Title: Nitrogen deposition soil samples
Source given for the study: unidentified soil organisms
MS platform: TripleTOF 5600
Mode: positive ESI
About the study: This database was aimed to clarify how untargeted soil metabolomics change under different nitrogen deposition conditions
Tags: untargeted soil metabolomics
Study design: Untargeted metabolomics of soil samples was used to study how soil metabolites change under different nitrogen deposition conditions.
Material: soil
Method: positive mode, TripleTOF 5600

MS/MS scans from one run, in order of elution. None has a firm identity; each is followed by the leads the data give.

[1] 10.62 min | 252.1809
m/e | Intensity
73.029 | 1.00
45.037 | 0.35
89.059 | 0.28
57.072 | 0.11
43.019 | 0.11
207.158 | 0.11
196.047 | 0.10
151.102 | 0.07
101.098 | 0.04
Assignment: [M+NH4]+ of C11H22O5; best candidate, uncertain: 2-[2-(2-butoxyethoxy)ethoxy]ethyl formate, CCCCOCCOCCOCCOC=O. Likely class: Carboxylic acids and derivatives. Confidence 0.51.
Candidates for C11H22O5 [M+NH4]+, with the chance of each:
  0.51 2-[2-(2-butoxyethoxy)ethoxy]ethyl formate, CCCCOCCOCCOCCOC=O
  0.49 other
Peak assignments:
  207.158: C10H23O4+ (loss of CH3NO)
  89.059: C4H9O2+
  73.029: C3H5O2+
  43.019: C2H3O+

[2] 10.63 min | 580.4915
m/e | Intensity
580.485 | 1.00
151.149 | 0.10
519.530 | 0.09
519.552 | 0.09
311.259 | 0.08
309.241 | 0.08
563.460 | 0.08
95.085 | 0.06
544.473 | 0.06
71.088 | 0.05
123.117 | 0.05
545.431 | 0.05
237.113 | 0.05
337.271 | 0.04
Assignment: Neutral losses: 2 H2O to 544.473. By mass alone: 151.149 C11H19+.

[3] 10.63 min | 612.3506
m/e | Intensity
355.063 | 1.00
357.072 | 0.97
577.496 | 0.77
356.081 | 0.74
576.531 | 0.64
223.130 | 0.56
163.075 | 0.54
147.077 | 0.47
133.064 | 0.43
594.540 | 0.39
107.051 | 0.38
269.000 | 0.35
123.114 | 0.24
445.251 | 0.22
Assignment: Unknown.

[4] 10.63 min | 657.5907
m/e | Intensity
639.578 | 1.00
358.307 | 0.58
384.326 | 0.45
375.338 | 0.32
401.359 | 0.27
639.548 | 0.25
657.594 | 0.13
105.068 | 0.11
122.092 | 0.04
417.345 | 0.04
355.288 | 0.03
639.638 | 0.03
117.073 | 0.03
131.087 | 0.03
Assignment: Likely formula C42H76N2O3 ([M+H]+, ion C42H77N2O3+). Likely class: Fatty Acyls. Confidence 0.84.
Peak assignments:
  657.594: precursor
  639.578: C42H75N2O2+ (loss of H2O)
  384.326: C26H42NO+
  375.338: C24H43N2O+
  358.307: C24H40NO+
  105.068: C8H9+

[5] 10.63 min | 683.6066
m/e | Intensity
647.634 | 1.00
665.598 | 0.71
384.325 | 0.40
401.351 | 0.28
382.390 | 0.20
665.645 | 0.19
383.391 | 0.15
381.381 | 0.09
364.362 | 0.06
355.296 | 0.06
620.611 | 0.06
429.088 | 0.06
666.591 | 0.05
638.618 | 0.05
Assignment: Ion formula probably C44H79N2O3+. This ion alone may not settle the call. Confidence 0.81.
Peak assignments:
  665.598: C44H77N2O2+ (loss of H2O)
  401.351: C26H45N2O+
  384.325: C26H42NO+
  383.391: C25H51O2+
  381.381: C24H49N2O+

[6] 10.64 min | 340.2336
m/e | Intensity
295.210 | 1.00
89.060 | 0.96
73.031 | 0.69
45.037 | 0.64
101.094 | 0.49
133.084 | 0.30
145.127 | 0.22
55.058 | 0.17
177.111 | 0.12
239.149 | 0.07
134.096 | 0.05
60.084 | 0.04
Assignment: Ion formula probably C15H34NO7+. The call may need more than this one scan. Much of the strong signal is not assigned to this ion.

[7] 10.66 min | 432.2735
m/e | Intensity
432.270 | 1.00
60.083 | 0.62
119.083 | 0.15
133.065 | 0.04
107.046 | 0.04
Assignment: Ion formula probably C25H38NO5+. This ion alone may not settle the call.

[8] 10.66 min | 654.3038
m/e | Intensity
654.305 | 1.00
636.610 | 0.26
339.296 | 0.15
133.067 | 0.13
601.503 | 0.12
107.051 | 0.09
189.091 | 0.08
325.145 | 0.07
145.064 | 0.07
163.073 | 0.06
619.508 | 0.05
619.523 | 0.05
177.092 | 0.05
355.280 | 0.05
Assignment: No confident match or formula.

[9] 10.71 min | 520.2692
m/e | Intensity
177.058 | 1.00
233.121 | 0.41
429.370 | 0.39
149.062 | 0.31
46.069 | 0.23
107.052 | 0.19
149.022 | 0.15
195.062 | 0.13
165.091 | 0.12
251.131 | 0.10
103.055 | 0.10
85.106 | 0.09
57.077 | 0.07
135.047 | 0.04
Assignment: Ion formula probably C31H38NO6+. Confidence 0.51.
Peak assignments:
  165.091: C10H13O2+
  149.022: C8H5O3+
  103.055: C8H7+

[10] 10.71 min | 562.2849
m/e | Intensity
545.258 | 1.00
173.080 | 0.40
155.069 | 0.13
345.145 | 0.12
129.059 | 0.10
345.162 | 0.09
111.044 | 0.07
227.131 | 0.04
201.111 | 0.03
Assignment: Ion formula probably C26H44NO12+. Confidence 0.68.
Peak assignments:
  545.258: C26H41O12+ (loss of NH3)
  173.080: C8H13O4+
  155.069: C8H11O3+
  111.044: C6H7O2+

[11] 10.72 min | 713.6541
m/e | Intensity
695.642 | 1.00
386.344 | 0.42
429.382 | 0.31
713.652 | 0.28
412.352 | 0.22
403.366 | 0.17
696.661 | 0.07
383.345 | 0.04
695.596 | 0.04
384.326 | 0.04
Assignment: Ion formula probably C46H85N2O3+. Confidence 0.61.
Peak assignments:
  713.652: precursor
  695.642: C46H83N2O2+ (loss of H2O)
  429.382: C28H49N2O+
  403.366: C26H47N2O+
  386.344: C26H44NO+
  383.345: C26H43N2+

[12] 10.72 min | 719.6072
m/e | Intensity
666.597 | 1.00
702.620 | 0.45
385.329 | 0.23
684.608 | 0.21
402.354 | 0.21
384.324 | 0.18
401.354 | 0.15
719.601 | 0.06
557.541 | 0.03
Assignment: Ion formula probably C42H84KN2O4+. This ion alone may not settle the call.

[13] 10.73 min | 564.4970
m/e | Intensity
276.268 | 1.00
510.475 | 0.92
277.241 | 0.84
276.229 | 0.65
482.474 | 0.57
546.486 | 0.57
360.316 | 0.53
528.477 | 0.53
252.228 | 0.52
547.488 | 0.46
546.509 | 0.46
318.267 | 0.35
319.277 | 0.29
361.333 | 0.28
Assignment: Ion formula probably C35H66NO4+. Confidence 0.71.
Peak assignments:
  546.486: C35H64NO3+ (loss of H2O)
  528.477: C35H62NO2+ (loss of 2 H2O)
  482.474: C34H60N+ (loss of CH6O4)
  361.333: C21H45O4+
  318.267: C17H36NO4+
  276.268: C19H34N+

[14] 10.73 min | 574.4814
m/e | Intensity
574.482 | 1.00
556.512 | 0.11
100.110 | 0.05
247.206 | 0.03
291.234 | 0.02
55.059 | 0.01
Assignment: Ion formula probably C34H65NNaO4+. This ion alone may not settle the call.

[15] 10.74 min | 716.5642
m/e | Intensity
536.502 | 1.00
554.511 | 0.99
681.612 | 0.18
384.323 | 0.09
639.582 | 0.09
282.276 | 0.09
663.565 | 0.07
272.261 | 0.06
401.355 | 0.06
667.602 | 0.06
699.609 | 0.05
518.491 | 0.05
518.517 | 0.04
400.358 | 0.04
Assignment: Likely formula C40H77NO9 ([M+H]+, ion C40H78NO9+). Likely class: Sphingolipids. Confidence 0.76.
Peak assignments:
  554.511: C34H68NO4+
  536.502: C34H66NO3+
  518.491: C34H64NO2+
  272.261: C16H34NO2+

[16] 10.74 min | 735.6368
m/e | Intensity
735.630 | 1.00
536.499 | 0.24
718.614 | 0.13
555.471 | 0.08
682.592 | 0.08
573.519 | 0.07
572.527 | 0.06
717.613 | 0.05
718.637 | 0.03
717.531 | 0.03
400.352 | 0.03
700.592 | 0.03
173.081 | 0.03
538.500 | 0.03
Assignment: Candidate ion formulas, none certain: C43H83N4O5+ (score 0.40, explains 84%). Neutral losses: NH3 to 718.614.

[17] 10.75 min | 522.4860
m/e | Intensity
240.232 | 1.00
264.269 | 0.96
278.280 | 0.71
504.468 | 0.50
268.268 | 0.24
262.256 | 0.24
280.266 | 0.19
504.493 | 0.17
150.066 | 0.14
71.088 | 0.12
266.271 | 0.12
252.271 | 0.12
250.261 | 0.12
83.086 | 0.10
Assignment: A weak lead: Cer 33:2;O2, C33H63NO3, [M+H]+. Confidence 0.53.
Peak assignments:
  280.266: C18H34NO+
  264.269: C18H34N+
  252.271: C17H34N+
  240.232: C15H30NO+
  83.086: C6H11+

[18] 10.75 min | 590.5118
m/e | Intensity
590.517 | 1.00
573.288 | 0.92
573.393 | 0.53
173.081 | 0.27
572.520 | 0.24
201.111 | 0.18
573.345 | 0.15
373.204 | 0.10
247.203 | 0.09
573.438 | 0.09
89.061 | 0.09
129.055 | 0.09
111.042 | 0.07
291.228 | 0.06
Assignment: Composition C35H69NNaO4+; not identified further. This ion alone may not settle the call.

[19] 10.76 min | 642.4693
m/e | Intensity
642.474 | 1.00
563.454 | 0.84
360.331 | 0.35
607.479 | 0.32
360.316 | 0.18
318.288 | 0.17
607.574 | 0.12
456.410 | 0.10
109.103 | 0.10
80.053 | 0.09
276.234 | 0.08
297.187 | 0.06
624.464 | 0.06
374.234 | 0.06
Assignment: Likely formula C34H69NO6S ([M+Na]+, ion C34H69NNaO6S+). This ion alone may not settle the call. Confidence 0.77.
Peak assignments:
  642.474: precursor
  624.464: C34H67NNaO5S+ (loss of H2O)
  360.331: C21H46NOS+

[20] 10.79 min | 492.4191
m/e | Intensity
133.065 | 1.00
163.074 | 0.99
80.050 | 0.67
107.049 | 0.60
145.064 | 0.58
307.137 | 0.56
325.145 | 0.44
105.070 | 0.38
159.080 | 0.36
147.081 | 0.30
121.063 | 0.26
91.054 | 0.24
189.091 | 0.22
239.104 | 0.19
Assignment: By mass alone: 80.050 C5H6N+.

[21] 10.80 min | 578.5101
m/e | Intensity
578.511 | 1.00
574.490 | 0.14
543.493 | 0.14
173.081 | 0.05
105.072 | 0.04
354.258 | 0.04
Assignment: Composition C34H69NNaO4+; not identified further. This ion alone may not settle the call. Confidence 0.97.
Peak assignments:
  578.511: precursor
  354.258: C18H37NNaO4+
  173.081: C8H13O4+
  105.072: C8H9+

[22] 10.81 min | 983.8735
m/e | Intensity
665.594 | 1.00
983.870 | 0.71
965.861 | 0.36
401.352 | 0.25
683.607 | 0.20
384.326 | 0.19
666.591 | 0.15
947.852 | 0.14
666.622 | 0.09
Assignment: Neutral losses: H2O to 965.861, 2 H2O to 947.852.

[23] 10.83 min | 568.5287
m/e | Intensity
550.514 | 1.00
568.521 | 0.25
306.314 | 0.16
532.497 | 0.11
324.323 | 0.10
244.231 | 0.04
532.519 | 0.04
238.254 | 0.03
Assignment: A weak lead: Cer 35:1;O3, C35H69NO4, [M+H]+. Confidence 0.54.
Peak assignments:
  550.514: C35H68NO3+ (loss of H2O)
  324.323: C21H42NO+
  306.314: C21H40N+

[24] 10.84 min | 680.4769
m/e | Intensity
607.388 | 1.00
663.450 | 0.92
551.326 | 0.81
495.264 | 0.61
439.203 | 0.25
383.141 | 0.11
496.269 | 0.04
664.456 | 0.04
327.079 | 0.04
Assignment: [M+NH4]+ of C42H63O4P, probably Tris(2,4-di-tert-butylphenyl)phosphate, CC(C)(C)c1ccc(OP(=O)(Oc2ccc(C(C)(C)C)cc2C(C)(C)C)Oc2ccc(C(C)(C)C)cc2C(C)(C)C)c(C(C)(C)C)c1. Likely class: Organic phosphoric acids and derivatives. Confidence 0.72.
Candidates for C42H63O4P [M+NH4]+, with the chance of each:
  0.72 Tris(2,4-di-tert-butylphenyl)phosphate, CC(C)(C)c1ccc(OP(=O)(Oc2ccc(C(C)(C)C)cc2C(C)(C)C)Oc2ccc(C(C)(C)C)cc2C(C)(C)C)c(C(C)(C)C)c1
  0.04 tris(3,5-ditert-butylphenyl) phosphate, CC(C)(C)c1cc(OP(=O)(Oc2cc(C(C)(C)C)cc(C(C)(C)C)c2)Oc2cc(C(C)(C)C)cc(C(C)(C)C)c2)cc(C(C)(C)C)c1
  0.24 other
Peak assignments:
  663.450: C42H64O4P+ (loss of NH3)
  607.388: C38H56O4P+ (loss of C4H11N)
  551.326: C34H48O4P+
  495.264: C30H40O4P+
  439.203: C26H32O4P+
  383.141: C22H24O4P+

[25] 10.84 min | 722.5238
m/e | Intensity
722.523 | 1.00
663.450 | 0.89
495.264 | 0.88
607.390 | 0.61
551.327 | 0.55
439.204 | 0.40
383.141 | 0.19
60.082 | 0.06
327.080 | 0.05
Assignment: Neutral losses: C3H9N to 663.450. By mass alone: 60.082 C3H10N+.

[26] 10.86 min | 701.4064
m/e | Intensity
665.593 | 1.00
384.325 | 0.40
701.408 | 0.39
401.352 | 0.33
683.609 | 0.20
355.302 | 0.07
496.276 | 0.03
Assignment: Ion formula probably C42H63KO4P+. This ion alone may not settle the call.

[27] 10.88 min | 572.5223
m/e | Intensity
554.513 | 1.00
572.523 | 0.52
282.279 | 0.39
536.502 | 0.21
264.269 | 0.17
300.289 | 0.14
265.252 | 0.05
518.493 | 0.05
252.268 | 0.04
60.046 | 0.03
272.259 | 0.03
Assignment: A weak lead: Cer 34:0;O4, C34H69NO5, [M+H]+. Confidence 0.56.
Peak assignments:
  572.523: precursor
  554.513: C34H68NO4+ (loss of H2O)
  536.502: C34H66NO3+ (loss of 2 H2O)
  518.493: C34H64NO2+ (loss of 3 H2O)
  300.289: C18H38NO2+
  282.279: C18H36NO+
  265.252: C18H33O+
  264.269: C18H34N+

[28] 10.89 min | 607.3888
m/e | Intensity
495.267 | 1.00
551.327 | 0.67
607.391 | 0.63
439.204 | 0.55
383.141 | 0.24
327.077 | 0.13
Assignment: Likely formula C38H55O4P ([M+H]+, ion C38H56O4P+). Likely class: Organic phosphoric acids and derivatives. Confidence 0.87.
Candidates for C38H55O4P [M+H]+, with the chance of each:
  0.16 CC(C)(C)c1ccc(OP(=O)(Oc2ccc(C(C)(C)C)cc2C(C)(C)C)Oc2ccc(C(C)(C)C)cc2C(C)(C)C)cc1 (in silico)
  0.04 (2-tert-butylphenyl) bis(2,4-ditert-butylphenyl) phosphate, CC(C)(C)c1ccc(OP(=O)(Oc2ccccc2C(C)(C)C)Oc2ccc(C(C)(C)C)cc2C(C)(C)C)c(C(C)(C)C)c1
  0.80 other
Peak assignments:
  607.391: precursor
  551.327: C34H48O4P+ (loss of C4H8)
  495.267: C30H40O4P+
  439.204: C26H32O4P+
  383.141: C22H24O4P+
  327.077: C18H16O4P+

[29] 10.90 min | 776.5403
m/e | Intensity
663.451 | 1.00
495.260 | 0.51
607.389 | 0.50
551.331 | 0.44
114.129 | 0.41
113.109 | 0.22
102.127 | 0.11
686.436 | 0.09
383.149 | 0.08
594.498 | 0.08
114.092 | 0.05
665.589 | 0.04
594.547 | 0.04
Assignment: By mass alone: 114.129 C7H16N+, 113.109 C6H13N2+, 102.127 C6H16N+.
